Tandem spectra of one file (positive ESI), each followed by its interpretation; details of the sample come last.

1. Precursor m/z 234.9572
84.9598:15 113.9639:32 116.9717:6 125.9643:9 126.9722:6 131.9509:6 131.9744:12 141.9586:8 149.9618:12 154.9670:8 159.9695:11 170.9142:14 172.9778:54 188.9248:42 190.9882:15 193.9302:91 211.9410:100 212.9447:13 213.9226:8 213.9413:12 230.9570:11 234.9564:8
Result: Reads as inorganic or metal-containing ion. (p = 0.80). Retention time: 468 s.

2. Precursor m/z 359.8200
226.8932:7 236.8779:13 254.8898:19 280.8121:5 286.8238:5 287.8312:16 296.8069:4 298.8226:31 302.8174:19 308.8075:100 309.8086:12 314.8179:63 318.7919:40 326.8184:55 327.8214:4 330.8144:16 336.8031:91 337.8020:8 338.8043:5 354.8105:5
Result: Reads as inorganic or metal-containing ion. (p = 0.80). Retention time: 469 s.

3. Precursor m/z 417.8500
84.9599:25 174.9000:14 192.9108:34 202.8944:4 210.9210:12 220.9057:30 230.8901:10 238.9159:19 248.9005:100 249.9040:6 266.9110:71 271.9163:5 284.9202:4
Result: Reads as inorganic or metal-containing ion. (p = 0.80). Retention time: 469 s.

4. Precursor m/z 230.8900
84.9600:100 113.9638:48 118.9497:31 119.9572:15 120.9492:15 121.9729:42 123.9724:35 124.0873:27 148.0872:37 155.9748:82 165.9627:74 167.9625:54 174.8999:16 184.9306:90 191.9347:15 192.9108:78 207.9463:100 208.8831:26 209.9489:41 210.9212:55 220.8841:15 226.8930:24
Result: Reads as inorganic or metal-containing ion. (p = 0.80). Retention time: 469 s.

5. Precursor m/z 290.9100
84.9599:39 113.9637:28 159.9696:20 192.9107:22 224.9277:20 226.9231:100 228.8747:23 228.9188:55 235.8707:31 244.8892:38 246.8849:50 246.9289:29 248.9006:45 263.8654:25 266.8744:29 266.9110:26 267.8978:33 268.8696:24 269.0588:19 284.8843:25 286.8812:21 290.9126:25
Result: Reads as inorganic or metal-containing ion. (p = 0.80). Retention time: 470 s.

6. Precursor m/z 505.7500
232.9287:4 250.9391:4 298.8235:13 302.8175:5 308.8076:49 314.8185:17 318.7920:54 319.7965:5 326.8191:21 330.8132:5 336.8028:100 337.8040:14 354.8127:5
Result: Reads as inorganic or metal-containing ion. (p = 0.80). Retention time: 471 s.

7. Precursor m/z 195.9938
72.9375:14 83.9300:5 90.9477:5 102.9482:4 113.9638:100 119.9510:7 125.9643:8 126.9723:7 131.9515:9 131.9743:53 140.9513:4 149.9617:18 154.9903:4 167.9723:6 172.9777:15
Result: Reads as inorganic or metal-containing ion. (p = 0.80). Retention time: 471 s.

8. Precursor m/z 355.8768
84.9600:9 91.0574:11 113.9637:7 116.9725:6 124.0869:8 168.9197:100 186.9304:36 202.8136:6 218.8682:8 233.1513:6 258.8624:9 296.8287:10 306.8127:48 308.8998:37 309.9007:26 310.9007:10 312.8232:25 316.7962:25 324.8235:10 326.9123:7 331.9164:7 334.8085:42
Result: Reads as inorganic or metal-containing ion. (p = 0.80). Retention time: 471 s.

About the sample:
Mass spectrometer: Q Exactive
Preparation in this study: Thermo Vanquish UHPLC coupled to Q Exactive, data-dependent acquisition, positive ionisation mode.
Run type: standard
Method: Q Exactive, Vanquish, DDA, positive mode
Material: standard mix
Project: cyclic peptide 94NPD2 - positive mode
MassIVE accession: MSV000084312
